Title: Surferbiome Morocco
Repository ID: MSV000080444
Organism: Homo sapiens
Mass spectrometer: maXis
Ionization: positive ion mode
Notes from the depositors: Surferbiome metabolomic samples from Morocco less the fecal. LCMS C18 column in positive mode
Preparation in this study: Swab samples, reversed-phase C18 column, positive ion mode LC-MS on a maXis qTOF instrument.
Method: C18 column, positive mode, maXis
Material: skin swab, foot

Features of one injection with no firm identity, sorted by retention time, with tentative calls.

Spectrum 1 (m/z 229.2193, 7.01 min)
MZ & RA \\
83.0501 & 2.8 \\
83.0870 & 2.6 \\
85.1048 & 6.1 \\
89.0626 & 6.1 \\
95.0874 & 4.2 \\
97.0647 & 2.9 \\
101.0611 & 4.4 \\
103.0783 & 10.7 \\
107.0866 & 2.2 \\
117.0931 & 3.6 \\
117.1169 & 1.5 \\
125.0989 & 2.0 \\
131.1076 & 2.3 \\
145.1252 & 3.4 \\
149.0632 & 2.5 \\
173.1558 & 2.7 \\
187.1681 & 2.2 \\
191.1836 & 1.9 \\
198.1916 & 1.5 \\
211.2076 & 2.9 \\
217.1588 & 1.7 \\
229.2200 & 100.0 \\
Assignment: Best ion formula, uncertain: C14H29O2+.

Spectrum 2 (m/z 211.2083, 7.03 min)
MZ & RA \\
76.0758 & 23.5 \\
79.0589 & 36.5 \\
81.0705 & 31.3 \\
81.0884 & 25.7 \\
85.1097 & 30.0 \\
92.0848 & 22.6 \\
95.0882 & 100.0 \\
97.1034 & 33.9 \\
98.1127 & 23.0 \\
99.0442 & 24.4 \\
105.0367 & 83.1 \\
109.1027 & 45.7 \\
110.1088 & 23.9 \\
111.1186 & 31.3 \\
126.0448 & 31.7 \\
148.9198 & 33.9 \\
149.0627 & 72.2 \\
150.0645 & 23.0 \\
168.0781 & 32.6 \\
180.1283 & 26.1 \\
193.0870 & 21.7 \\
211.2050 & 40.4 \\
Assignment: Composition C14H27O+; not identified further. A better scan would help confirm this. Some main peaks are unassigned, so the spectrum may be mixed.

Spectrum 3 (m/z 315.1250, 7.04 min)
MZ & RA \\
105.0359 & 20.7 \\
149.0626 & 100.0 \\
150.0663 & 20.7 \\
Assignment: Ion C18H19O5+, likely [M+H]+ of C18H18O5; structure open. A better scan would help confirm this. Confidence 0.80.
Peak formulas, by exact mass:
  105.0359 C7H5O+
  149.0626 C9H9O2+
Candidates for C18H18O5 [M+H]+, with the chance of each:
  Diethylene glycol dibenzoate, O=C(OCCOCCOC(=O)c1ccccc1)c1ccccc1: 23%
  something else: 77%

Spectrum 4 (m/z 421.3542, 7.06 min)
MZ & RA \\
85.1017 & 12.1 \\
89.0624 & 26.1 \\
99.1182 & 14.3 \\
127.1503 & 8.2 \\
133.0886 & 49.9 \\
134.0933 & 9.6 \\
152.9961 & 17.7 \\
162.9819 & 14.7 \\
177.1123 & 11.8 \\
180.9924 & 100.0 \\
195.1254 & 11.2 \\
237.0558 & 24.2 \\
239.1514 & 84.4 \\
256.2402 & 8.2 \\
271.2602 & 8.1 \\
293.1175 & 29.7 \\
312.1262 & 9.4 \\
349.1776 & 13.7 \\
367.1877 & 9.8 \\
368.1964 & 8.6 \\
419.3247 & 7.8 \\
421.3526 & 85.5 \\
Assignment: Ion C23H49O6+, likely [M+H]+ of C23H48O6; structure open.

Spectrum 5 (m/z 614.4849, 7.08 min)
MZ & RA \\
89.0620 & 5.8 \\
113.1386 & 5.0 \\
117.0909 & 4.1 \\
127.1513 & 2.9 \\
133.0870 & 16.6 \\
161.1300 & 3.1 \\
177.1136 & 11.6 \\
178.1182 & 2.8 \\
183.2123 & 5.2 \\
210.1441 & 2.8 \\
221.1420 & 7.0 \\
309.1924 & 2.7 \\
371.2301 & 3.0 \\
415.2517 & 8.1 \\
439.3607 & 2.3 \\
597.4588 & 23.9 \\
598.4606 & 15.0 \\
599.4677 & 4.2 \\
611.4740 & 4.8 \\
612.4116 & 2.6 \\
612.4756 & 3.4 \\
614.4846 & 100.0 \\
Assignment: Best ion formula, uncertain: C31H68NO10+. Confidence 0.57.
Peak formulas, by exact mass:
  89.0620 C4H9O2+
  117.0909 C6H13O2+
  133.0870 C6H13O3+
  177.1136 C8H17O4+
  183.2123 C13H27+
  221.1420 C10H21O5+
  309.1924 C14H29O7+
  371.2301 C16H35O9+
  597.4588 C31H65O10+
  598.4606 C30H64NO10+
  614.4846 C31H68NO10+ (precursor)

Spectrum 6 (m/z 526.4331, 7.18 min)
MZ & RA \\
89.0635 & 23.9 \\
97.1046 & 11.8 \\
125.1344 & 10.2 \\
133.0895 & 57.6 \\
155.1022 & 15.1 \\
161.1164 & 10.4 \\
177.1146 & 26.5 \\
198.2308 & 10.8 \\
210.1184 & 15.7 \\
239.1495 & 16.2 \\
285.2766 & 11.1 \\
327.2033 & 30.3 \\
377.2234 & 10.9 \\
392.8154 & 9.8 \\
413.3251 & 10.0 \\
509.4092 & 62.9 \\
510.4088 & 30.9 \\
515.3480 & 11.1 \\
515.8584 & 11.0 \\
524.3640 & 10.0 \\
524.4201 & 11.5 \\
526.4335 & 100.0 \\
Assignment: Best ion formula, uncertain: C27H60NO8+. A better scan would help confirm this.

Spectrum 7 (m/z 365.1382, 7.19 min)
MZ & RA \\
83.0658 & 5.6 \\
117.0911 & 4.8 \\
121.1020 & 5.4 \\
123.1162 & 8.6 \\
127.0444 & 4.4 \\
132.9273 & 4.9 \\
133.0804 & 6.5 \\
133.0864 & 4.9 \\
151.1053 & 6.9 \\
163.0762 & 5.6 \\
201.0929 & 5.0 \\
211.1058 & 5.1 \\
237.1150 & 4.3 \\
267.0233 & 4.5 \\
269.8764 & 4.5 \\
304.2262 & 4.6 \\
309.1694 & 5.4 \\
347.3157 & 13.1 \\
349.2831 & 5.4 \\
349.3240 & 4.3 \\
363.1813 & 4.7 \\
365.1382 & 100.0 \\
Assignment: Best ion formula, uncertain: C20H22NaO5+. Another ion of the same compound would help confirm this.

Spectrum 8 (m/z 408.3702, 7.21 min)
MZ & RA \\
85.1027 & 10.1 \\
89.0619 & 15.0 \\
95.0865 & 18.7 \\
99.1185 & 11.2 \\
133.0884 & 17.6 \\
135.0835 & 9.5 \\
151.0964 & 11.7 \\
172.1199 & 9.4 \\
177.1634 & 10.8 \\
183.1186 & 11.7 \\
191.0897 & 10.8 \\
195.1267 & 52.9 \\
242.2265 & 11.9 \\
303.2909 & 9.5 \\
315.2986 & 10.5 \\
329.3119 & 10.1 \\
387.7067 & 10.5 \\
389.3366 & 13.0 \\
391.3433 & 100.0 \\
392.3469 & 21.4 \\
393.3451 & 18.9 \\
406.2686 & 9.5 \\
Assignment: Best ion formula, uncertain: C22H50NO5+. Confidence 0.57.
Peak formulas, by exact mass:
  85.1027 C6H13+
  95.0865 C7H11+
  99.1185 C7H15+
  151.0964 C6H15O4+
  303.2909 C18H39O3+
  391.3433 C22H47O5+
Candidates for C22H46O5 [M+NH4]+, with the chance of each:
  2-[2-[2-(2-tetradecoxyethoxy)ethoxy]ethoxy]ethanol, CCCCCCCCCCCCCCOCCOCCOCCOCCO: 38%
  something else: 62%

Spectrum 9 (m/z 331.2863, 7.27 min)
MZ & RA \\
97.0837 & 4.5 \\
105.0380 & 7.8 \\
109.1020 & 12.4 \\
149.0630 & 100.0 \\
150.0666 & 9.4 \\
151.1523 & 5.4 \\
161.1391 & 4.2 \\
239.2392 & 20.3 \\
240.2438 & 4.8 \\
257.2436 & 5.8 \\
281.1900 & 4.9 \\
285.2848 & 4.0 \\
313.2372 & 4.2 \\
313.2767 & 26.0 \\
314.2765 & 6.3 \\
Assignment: Best ion formula, uncertain: C19H39O4+. A better scan would help confirm this. Some main peaks are unassigned, so the spectrum may be mixed.

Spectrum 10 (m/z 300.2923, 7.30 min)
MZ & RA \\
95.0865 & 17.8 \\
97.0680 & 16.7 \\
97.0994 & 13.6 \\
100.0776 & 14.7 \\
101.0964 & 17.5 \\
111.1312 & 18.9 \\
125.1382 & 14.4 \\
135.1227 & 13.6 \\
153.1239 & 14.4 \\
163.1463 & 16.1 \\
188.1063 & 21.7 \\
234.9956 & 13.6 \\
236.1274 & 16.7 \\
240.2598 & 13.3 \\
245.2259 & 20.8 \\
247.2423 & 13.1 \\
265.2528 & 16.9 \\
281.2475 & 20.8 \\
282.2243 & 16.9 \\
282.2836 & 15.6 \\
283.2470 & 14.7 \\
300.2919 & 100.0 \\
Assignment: Best ion formula, uncertain: C18H38NO2+. Some main peaks are unassigned, so the spectrum may be mixed.

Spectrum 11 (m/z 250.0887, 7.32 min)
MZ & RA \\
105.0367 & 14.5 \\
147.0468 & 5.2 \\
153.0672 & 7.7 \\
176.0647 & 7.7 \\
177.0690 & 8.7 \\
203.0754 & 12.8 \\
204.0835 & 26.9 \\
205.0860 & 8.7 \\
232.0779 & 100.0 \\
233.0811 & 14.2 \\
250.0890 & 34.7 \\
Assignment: Tentatively 2-Cyano-3,3-diphenylacrylic acid, N#CC(C(=O)O)=C(c1ccccc1)c1ccccc1 (C16H11NO2, [M+H]+). Confidence 0.64.
Peak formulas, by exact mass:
  147.0468 C9H7O2+
  204.0835 C15H10N+
  232.0779 C16H10NO+
  250.0890 C16H12NO2+ (precursor)
Candidates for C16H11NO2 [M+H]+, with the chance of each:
  2-Cyano-3,3-diphenylacrylic acid, N#CC(C(=O)O)=C(c1ccccc1)c1ccccc1: 64%
  something else: 36%

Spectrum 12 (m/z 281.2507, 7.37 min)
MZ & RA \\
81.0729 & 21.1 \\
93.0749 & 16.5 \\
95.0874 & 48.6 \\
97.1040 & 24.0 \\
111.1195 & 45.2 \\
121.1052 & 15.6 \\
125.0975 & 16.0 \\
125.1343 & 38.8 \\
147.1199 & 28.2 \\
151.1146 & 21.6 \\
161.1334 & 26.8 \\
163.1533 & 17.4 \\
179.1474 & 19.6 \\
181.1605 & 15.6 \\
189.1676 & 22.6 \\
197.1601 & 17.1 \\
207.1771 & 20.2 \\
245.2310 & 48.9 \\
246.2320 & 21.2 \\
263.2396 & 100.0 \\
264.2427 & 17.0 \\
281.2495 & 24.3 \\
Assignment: Composition C18H33O2+; not identified further. A better scan would help confirm this. Confidence 0.96.
Peak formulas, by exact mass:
  95.0874 C7H11+
  125.0975 C8H13O+
  125.1343 C9H17+
  151.1146 C10H15O+
  181.1605 C12H21O+
  207.1771 C14H23O+
  245.2310 C18H29+
  263.2396 C18H31O+
  281.2495 C18H33O2+ (precursor)

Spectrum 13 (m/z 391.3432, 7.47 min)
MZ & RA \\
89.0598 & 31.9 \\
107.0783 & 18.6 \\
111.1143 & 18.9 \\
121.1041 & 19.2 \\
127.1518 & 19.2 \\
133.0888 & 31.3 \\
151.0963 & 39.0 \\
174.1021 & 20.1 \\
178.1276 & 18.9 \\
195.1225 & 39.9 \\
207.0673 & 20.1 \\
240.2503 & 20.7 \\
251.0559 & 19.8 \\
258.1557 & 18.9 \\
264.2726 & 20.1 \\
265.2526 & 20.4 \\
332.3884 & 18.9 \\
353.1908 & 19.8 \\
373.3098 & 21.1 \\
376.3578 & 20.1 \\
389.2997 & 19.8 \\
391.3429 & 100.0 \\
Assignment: Best ion formula, uncertain: C22H47O5+. A better scan would help confirm this. Some main peaks are unassigned, so the spectrum may be mixed.

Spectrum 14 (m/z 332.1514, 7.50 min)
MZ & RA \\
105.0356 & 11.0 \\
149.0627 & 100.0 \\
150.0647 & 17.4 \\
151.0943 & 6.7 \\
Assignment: Tentatively Diethylene glycol dibenzoate, O=C(OCCOCCOC(=O)c1ccccc1)c1ccccc1 (C18H18O5, [M+NH4]+). Likely class: Benzene and substituted derivatives. A better scan would help confirm this. Confidence 0.64.
Peak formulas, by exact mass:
  105.0356 C7H5O+
  149.0627 C9H9O2+
Candidates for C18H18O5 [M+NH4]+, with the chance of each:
  Diethylene glycol dibenzoate, O=C(OCCOCCOC(=O)c1ccccc1)c1ccccc1: 64%
  something else: 36%

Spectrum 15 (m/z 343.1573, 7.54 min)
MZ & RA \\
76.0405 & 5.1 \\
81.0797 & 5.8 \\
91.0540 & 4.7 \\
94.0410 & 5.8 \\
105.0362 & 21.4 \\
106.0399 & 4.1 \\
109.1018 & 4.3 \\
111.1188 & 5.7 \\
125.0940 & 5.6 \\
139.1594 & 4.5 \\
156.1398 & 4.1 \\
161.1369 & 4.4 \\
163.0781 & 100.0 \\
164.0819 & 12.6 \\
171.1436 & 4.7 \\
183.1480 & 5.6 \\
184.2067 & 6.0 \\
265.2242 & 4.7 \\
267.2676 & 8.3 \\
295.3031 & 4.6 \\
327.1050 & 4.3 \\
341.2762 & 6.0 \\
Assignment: Tentatively Di(propylene glycol) dibenzoate, CC(COCC(C)OC(=O)c1ccccc1)OC(=O)c1ccccc1 (C20H22O5, [M+H]+). Confidence 0.54.
Peak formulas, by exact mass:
  91.0540 C7H7+
  109.1018 C8H13+
  111.1188 C8H15+
  163.0781 C10H11O2+
Candidates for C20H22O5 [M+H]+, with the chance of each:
  Di(propylene glycol) dibenzoate, CC(COCC(C)OC(=O)c1ccccc1)OC(=O)c1ccccc1: 54%
  2-(2-benzoyloxypropoxy)propyl benzoate, CC(COC(=O)c1ccccc1)OCC(C)OC(=O)c1ccccc1: 9%
  3-(3-benzoyloxypropoxy)propyl benzoate, O=C(OCCCOCCCOC(=O)c1ccccc1)c1ccccc1: 6%
  something else: 31%
